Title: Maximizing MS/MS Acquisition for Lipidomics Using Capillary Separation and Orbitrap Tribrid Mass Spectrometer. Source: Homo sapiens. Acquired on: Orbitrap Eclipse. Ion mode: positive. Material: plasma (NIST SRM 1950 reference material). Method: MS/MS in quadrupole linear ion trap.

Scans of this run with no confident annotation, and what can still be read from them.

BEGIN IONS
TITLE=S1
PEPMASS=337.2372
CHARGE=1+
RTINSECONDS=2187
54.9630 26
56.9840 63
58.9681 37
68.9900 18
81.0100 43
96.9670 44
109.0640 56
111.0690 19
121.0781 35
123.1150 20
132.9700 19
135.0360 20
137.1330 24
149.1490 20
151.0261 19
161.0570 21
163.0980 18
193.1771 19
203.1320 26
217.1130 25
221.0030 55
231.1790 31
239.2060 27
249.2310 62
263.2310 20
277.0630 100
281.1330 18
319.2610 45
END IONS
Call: Best ion formula, uncertain: C20H33O4+. Much of the strong signal is not assigned to this ion.

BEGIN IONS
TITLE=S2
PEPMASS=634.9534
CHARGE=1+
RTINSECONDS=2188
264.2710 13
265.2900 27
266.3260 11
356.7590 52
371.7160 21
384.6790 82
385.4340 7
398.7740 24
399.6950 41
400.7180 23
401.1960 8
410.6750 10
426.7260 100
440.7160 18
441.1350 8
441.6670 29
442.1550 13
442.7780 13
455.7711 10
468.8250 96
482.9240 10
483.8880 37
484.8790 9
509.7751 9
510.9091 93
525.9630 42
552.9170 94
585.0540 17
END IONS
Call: Reads as inorganic or metal-containing ion.

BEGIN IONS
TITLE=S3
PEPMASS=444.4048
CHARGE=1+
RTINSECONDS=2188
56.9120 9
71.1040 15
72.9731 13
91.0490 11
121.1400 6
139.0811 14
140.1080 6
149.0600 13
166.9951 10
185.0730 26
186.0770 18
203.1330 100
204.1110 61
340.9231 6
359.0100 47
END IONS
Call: Best ion formula, uncertain: C26H54NO4+. Much of the strong signal is not assigned to this ion.

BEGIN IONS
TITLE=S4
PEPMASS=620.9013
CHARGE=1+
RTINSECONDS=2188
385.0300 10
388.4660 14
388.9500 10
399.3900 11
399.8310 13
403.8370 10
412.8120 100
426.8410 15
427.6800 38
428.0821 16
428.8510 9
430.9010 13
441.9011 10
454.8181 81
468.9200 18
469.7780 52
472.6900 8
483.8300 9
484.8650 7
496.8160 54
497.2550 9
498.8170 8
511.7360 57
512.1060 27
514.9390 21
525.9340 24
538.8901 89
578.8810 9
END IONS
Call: Reads as inorganic or metal-containing ion.

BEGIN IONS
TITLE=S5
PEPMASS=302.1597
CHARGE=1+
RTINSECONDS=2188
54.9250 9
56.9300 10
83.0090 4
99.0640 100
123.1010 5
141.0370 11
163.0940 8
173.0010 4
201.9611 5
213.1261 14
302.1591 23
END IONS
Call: The ion is C14H24NO6+. This scan alone may not settle the call.

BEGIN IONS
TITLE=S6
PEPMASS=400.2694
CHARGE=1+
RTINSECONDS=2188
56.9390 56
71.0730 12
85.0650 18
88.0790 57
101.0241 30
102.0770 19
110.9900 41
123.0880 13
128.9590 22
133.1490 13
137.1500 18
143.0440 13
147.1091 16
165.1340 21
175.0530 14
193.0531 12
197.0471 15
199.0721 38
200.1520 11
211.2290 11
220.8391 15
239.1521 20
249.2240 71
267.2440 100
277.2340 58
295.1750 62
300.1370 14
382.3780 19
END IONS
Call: Best ion formula, uncertain: C21H38NO6+. Much of the strong signal is not assigned to this ion.

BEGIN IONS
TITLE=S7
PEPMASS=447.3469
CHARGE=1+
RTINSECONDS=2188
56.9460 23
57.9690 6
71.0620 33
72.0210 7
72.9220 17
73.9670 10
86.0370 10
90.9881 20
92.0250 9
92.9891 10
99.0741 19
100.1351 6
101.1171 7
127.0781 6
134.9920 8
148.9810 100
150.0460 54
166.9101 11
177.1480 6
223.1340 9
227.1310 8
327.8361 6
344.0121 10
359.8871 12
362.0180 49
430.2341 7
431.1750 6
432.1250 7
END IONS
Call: Best ion formula, uncertain: C28H47O4+. Much of the strong signal is not assigned to this ion.

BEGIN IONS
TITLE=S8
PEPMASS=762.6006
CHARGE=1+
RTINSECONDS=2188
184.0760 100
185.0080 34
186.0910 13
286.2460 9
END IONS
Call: Fragment formulas: 186.0910 C12H12NO+, 184.0760 C12H10NO+. Likely the lipid PC 34:0 (C42H84NO8P, [M+H]+).

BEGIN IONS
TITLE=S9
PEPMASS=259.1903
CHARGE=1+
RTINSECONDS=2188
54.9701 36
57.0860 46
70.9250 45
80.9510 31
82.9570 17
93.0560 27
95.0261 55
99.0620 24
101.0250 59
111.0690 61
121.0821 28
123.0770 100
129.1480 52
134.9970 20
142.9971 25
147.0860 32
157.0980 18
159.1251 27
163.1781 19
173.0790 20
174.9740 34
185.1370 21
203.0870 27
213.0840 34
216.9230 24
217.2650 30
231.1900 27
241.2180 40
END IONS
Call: No annotation.

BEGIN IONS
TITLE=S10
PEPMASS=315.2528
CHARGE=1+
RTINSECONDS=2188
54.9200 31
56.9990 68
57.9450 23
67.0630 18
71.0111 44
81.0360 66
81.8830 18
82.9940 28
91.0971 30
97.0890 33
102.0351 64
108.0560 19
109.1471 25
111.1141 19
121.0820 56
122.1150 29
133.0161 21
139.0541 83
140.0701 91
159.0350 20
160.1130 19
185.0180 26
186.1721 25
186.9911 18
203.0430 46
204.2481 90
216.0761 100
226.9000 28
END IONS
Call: The ion is C18H35O4+. This scan alone may not settle the call. Much of the strong signal is not assigned to this ion.

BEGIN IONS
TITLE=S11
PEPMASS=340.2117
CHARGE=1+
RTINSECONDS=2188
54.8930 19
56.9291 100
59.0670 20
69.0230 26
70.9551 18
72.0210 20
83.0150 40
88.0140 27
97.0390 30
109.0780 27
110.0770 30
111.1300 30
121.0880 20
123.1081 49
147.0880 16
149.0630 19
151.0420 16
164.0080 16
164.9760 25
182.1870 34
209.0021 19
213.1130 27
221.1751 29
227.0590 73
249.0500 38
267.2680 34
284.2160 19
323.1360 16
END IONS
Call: No annotation.

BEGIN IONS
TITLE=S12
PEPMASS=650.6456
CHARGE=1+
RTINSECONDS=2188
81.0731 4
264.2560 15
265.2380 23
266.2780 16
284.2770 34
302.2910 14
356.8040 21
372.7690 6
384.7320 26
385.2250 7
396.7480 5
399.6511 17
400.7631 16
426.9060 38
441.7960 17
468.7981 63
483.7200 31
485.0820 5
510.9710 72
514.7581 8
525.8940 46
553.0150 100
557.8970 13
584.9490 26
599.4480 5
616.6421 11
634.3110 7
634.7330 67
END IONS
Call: The ion is C42H84NO3+. This scan alone may not settle the call. Much of the strong signal is not assigned to this ion.

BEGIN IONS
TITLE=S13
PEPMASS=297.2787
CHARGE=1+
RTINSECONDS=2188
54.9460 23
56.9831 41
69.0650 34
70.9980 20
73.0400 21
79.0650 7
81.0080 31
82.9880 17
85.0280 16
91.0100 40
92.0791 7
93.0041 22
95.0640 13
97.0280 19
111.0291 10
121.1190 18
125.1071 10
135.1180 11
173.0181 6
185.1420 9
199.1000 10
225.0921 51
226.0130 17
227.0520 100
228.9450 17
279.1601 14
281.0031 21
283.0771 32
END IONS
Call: Best ion formula, uncertain: C19H37O2+. Much of the strong signal is not assigned to this ion.

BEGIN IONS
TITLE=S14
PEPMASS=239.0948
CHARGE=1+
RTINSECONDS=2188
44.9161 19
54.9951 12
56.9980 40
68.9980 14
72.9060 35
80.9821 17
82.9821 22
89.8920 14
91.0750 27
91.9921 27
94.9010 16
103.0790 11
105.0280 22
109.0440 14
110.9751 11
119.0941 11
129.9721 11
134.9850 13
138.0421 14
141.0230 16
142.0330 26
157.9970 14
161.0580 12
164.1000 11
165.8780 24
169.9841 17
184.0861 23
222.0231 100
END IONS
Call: Unknown.

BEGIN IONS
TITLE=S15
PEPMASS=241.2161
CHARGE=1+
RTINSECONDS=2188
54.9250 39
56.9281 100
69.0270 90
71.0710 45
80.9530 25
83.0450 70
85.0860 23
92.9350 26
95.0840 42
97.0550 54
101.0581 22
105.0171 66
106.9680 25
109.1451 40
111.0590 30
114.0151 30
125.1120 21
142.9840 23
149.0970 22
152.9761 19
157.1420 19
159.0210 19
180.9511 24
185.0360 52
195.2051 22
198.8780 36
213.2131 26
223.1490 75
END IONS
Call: Best ion formula, uncertain: C15H29O2+. Much of the strong signal is not assigned to this ion.
